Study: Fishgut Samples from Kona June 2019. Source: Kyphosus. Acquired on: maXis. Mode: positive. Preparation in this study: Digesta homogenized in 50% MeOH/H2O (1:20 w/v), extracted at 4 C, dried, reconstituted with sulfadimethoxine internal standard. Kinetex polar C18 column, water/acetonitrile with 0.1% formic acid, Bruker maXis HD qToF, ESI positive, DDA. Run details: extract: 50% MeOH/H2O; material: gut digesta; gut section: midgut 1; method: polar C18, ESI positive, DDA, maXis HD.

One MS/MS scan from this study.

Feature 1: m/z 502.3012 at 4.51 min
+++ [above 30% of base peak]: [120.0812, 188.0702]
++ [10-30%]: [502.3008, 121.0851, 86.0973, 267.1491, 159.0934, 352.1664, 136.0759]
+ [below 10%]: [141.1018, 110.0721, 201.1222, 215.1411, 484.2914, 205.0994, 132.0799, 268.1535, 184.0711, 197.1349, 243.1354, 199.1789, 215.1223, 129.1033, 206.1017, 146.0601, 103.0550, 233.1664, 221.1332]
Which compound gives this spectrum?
By mass alone: 136.0759 C8H10NO+, 120.0812 C8H10N+, 103.0550 C8H7+, 86.0973 C5H12N+. No confident formula. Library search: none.
